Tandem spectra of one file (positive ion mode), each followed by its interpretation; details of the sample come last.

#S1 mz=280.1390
(45.0340, 17) = C2H5O+
(59.0378, 7)
(70.0282, 4) = C3H4NO+
(70.0648, 5) = C4H8N+
(72.0806, 16) = C4H10N+
(81.0707, 7) = C6H9+
(96.0415, 11)
(97.0265, 21)
(99.0448, 11) = C5H7O2+
(103.0350, 13)
(111.0785, 9)
(114.0918, 42) = C6H12NO+
(116.1037, 9)
(118.0845, 38)
(130.0842, 13)
(133.0713, 12)
(160.0957, 12) = C7H14NO3+
(180.0960, 14)
(196.0943, 11)
(198.1111, 43)
(200.0719, 4)
(216.1222, 100) = C10H18NO4+ (CH2O2 + H2O lost)
(221.0869, 7)
(222.1423, 8)
(244.1191, 48) = C11H18NO5+ (2 H2O lost)
(262.0987, 6)
(262.1283, 33) = C11H20NO6+ (H2O lost)
Call: Ion C11H22NO7+, likely [M+H]+ of C11H21NO7; structure open. Class: Carboxylic acids and derivatives. RT 1607 s.
Structure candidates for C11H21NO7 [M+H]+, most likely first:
- CC(C)C(NCC(=O)C(O)C(O)C(O)CO)C(=O)O: 0.19
- N-(1-deoxy-fructopyranos-1-yl)-valine betaine, CC(C)C(NCC1(O)OCC(O)C(O)C1O)C(=O)O: 0.18
- N-(1-Deoxy-1-fructosyl)valine, CC(C)C(NCC1(O)OC(CO)C(O)C1O)C(=O)O: 0.09
- other: 0.54

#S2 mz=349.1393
(43.0537, 13) = C3H7+
(45.0331, 14) = C2H5O+
(45.0430, 13)
(59.0589, 10)
(85.0273, 31)
(103.0374, 20)
(116.0332, 33) = C4H6NO3+
(130.0643, 36) = C9H8N+
(145.0807, 24)
(146.0591, 19) = C9H8NO+
(156.0776, 33)
(174.0482, 30)
(185.1003, 15)
(188.0708, 100) = C11H10NO2+
(189.0704, 21) = C15H9+
(202.0813, 27)
(216.0293, 24) = C11H6NO4+
(246.1127, 12) = C14H16NO3+
(247.1026, 13)
(258.1101, 23) = C12H18O6+•
(271.0971, 10) = C16H15O4+ (CH6N2O2 lost)
(277.1215, 22)
(278.0786, 18) = C14H14O6+•
(289.0724, 22)
(303.1288, 35)
(306.2235, 15)
(313.1166, 13) = C17H17N2O4+ (2 H2O lost)
(332.1137, 28) = C17H18NO6+ (NH3 lost)
Call: Ion formula probably C17H21N2O6+. RT 1614 s.

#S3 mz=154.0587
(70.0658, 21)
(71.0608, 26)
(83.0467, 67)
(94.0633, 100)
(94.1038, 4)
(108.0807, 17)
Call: Ion formula probably C4H9N3NaO2+. This scan alone may not settle the call. RT 1662 s.

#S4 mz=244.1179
(55.0178, 46) = C3H3O+
(57.0569, 21)
(57.0696, 51) = C4H9+
(70.0664, 50)
(80.0496, 12) = C5H6N+
(82.0675, 13)
(84.0802, 17) = C5H10N+
(85.0291, 24) = C4H5O2+
(94.0661, 34)
(97.0271, 46)
(107.0858, 100) = C8H11+
(110.0913, 17)
(112.0397, 8) = C5H6NO2+
(122.0553, 10)
(143.0285, 21)
(143.0604, 5)
(150.0906, 17) = C9H12NO+ (C2H6O4 lost)
(154.0860, 39) = C8H12NO2+ (C3H6O3 lost)
(173.0536, 8)
(173.1287, 31)
(186.1050, 16)
(199.0906, 27)
Call: Ion formula probably C11H18NO5+. This scan alone may not settle the call. RT 1671 s.

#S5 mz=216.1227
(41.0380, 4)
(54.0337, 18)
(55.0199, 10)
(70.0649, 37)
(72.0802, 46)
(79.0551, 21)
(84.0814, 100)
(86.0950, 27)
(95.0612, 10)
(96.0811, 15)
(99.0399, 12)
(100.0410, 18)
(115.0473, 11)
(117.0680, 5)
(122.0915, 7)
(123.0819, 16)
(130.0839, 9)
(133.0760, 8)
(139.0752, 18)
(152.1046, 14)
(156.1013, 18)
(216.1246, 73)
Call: Precursor loses C2H4O2 to 156.1013, C6H10O4 to 70.0649. Low-mass fragments fit 133.0760 C8H9N2+, 96.0811 C6H10N+, 84.0814 C5H10N+, 72.0802 C4H10N+, 70.0649 C4H8N+, 54.0337 C3H4N+. Formula candidates: C10H18NO4+ (47% of fragment height). RT 1681 s.

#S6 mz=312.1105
(55.0538, 25) = C4H7+
(57.0324, 29)
(81.0339, 21) = C5H5O+
(88.0396, 26) = C3H6NO2+
(95.0814, 8)
(104.0495, 11) = C7H6N+
(116.0703, 21) = C5H10NO2+
(119.0855, 14) = C9H11+
(120.0792, 14)
(127.0390, 60) = C6H7O3+
(133.0301, 29)
(143.0578, 21)
(150.0583, 69) = C5H12NO2S+
(153.0939, 7)
(162.0581, 14) = C6H12NO2S+
(181.0804, 20)
(184.0582, 19)
(184.0760, 11)
(200.0745, 20) = C9H14NO2S+
(210.0742, 12)
(212.0735, 16) = C10H14NO2S+
(215.1211, 8)
(227.9566, 10)
(228.0667, 53)
(230.0848, 36) = C10H16NO3S+ (CH6O4 lost)
(248.0934, 31) = C10H18NO4S+ (CH2O2 + H2O lost)
(276.0905, 100) = C11H18NO5S+ (2 H2O lost)
(277.0984, 9)
Call: Ion formula probably C11H22NO7S+. This scan alone may not settle the call. RT 1706 s.
Structure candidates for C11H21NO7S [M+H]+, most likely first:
- CSCCC(NC1(CO)OC(CO)C(O)C1O)C(=O)O: 0.11
- other: 0.89

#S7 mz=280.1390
(55.0544, 4) = C4H7+
(69.0335, 10) = C4H5O+
(69.0697, 5) = C5H9+
(72.0809, 55) = C4H10N+
(84.0805, 15) = C5H10N+
(85.0296, 8)
(87.0303, 4)
(97.0282, 13) = C5H5O2+
(112.0397, 11) = C5H6NO2+
(114.0900, 12)
(118.0861, 43) = C5H12NO2+
(126.0924, 8)
(127.0389, 12) = C6H7O3+
(130.0847, 24)
(143.0569, 15)
(150.0902, 7) = C9H12NO+
(161.0673, 9)
(180.0974, 5)
(186.1091, 6)
(196.0952, 11)
(198.1117, 33) = C10H16NO3+ (CH6O4 lost)
(216.1211, 100)
(217.1264, 7)
(234.1308, 13)
(244.1163, 93) = C11H18NO5+ (2 H2O lost)
(262.1269, 43) = C11H20NO6+ (H2O lost)
Call: Ion C11H22NO7+, likely [M+H]+ of C11H21NO7; structure open. RT 1709 s.
Structure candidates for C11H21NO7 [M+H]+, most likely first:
- CC(C)C(NC(C=O)C(O)C(O)C(O)CO)C(=O)O: 0.12
- N-(1-deoxy-fructopyranos-1-yl)-valine betaine, CC(C)C(NCC1(O)OCC(O)C(O)C1O)C(=O)O: 0.10
- CC(C)C(NCC(=O)C(O)C(O)C(O)CO)C(=O)O: 0.07
- N-(1-Deoxy-1-fructosyl)valine, CC(C)C(NCC1(O)OC(CO)C(O)C1O)C(=O)O: 0.05
- CC(C)C(NC1OC(CO)C(O)C(O)C1O)C(=O)O: 0.04
- other: 0.62

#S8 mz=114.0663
(41.0392, 8) = C3H5+ (CH3N3O lost)
(43.0295, 15)
(44.0502, 100) = C2H6N+ (C2H2N2O lost)
(55.0539, 7)
(68.0500, 7)
(72.0432, 8)
(86.0728, 4)
(114.0644, 19)
Call: Tentatively Creatinine, CN1CC(=O)NC1=N or a related isomer (C4H7N3O, [M+H]+). RT 1717 s.
Structure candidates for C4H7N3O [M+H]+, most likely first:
- Creatinine, CN1CC(=O)NC1=N: 0.49
- other: 0.51

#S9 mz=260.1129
(70.0649, 44) = C4H8N+
(71.0481, 7)
(81.0339, 6) = C5H5O+
(84.0794, 10)
(96.0451, 9) = C5H6NO+
(96.0792, 5)
(97.0288, 10) = C5H5O2+
(99.0444, 9) = C5H7O2+
(100.0735, 11)
(111.0427, 5)
(112.0739, 9)
(116.0704, 66) = C5H10NO2+
(127.0385, 7) = C6H7O3+
(128.0703, 66) = C6H10NO2+
(142.0488, 8) = C6H8NO3+
(142.0835, 6)
(145.0485, 4) = C6H9O4+
(148.0758, 10) = C9H10NO+
(152.0671, 6)
(180.1001, 17)
(196.0939, 10)
(198.1086, 7)
(200.0918, 5) = C9H14NO4+ (C2H4O2 lost)
(214.1071, 89) = C10H16NO4+ (CH2O2 lost)
(214.1549, 6)
(232.1165, 34) = C10H18NO5+ (CO lost)
(242.1006, 100)
(260.1131, 43) = precursor
Call: Composition C11H18NO6+; not identified further. RT 1779 s.
Structure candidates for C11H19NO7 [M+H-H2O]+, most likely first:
- O=C(CN1CCCC1C(=O)O)C(O)C(O)C(O)CO: 0.34
- N-(1-Deoxy-1-fructosyl)proline, O=C(O)C1CCCN1CC1(O)OC(CO)C(O)C1O: 0.08
- other: 0.58

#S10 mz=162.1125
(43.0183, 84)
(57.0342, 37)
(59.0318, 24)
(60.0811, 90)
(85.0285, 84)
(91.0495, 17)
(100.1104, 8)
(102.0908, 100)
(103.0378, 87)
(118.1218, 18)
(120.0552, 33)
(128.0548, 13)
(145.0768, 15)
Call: Precursor loses CO2 to 118.1218, C3H9N to 103.0378, C2H4O2 to 102.0908. Low-mass fragments fit 118.1218 C6H16NO+, 60.0811 C3H10N+, 57.0342 C3H5O+, 43.0183 C2H3O+. RT 1781 s.

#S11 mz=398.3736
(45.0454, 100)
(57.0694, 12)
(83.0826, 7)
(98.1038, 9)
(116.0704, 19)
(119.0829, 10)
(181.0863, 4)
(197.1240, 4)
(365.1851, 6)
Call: Low-mass fragments fit 116.0704 C5H10NO2+, 57.0694 C4H9+. Formula candidates: C23H48N3O2+ (38% of fragment height). RT 1792 s.

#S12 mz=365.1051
(45.0335, 22) = C2H5O+
(71.0845, 4) = C5H11+
(89.0594, 8) = C4H9O2+
(99.0809, 17) = C6H11O+
(138.0541, 14)
(146.0552, 24)
(151.0965, 15) = C6H15O4+
(154.1221, 4)
(185.0410, 60) = C6H10NaO5+
(203.0525, 89) = C6H12NaO6+
(204.0590, 10)
(214.0815, 14)
(230.1522, 15)
(277.2371, 5)
(304.1168, 11)
(347.1382, 7)
(365.1053, 100) = precursor
Call: Ion C12H22NaO11+, likely [M+Na]+ of C12H22O11; structure open. RT 1816 s.

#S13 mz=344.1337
(45.0339, 18) = C2H5O+
(45.0454, 33)
(88.0744, 6)
(89.0600, 100) = C4H9O2+
(90.9799, 15)
(95.0505, 12)
(111.0776, 5)
(119.0490, 10) = C8H7O+
(133.0863, 35) = C6H13O3+
(136.0744, 15)
(143.0569, 16)
(148.0761, 36) = C9H10NO+
(161.0818, 8)
(165.0549, 33) = C9H9O3+
(168.0559, 15) = C12H8O+•
(178.0850, 9)
(182.0794, 45)
(183.0829, 16)
(194.0794, 13)
(202.0663, 7)
(227.2099, 8)
(261.0801, 6)
(280.1173, 65) = C14H18NO5+ (CH2O2 + H2O lost)
(298.1323, 17)
(308.1100, 51)
(326.1219, 63) = C15H20NO7+ (H2O lost)
(327.1954, 13)
(344.1371, 8) = precursor
Call: Tentatively N-Fructosyl tyrosine, O=C(O)C(Cc1ccc(O)cc1)NCC1(O)OC(CO)C(O)C1O or a related isomer (C15H21NO8, [M+H]+). RT 1825 s.
Structure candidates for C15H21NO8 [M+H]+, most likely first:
- N-Fructosyl tyrosine, O=C(O)C(Cc1ccc(O)cc1)NCC1(O)OC(CO)C(O)C1O: 0.07
- N-(1-deoxy-fructopyranos-1-yl)-tyrosine betaine, O=C(O)C(Cc1ccc(O)cc1)NCC1(O)OCC(O)C(O)C1O: 0.07
- other: 0.86

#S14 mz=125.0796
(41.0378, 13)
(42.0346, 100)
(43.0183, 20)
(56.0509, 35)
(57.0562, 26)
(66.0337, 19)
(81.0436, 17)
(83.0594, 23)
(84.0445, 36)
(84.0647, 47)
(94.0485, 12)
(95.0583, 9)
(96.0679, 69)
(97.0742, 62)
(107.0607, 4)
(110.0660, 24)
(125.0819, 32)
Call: Low-mass fragments fit 83.0594 C4H7N2+, 42.0346 C2H4N+. RT 1851 s.

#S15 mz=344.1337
(45.0337, 13) = C2H5O+
(45.0451, 11)
(69.0327, 6) = C4H5O+
(76.0394, 8) = C2H6NO2+
(85.0280, 13) = C4H5O2+
(89.0604, 32) = C4H9O2+
(97.0292, 27) = C5H5O2+
(102.0541, 7) = C4H8NO2+
(123.0442, 7) = C7H7O2+
(133.0870, 12)
(136.0760, 22) = C8H10NO+
(142.0482, 8)
(143.0550, 12)
(144.0627, 18)
(146.0570, 8)
(148.0734, 27)
(165.0520, 17)
(177.1111, 15) = C8H17O4+
(182.0811, 28) = C9H12NO3+
(184.0580, 10)
(194.0797, 12)
(210.1770, 6)
(224.0913, 13) = C11H14NO4+
(227.2101, 7)
(262.1039, 10)
(280.1174, 84) = C14H18NO5+ (CH2O2 + H2O lost)
(308.1103, 100)
(326.1212, 79)
Call: Composition C15H22NO8+; not identified further. Class: Carboxylic acids and derivatives. RT 1859 s.

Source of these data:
Source: Homo sapiens
Acquired on: 6545 Q-TOF LC/MS
Dose: 15 uL injection
Data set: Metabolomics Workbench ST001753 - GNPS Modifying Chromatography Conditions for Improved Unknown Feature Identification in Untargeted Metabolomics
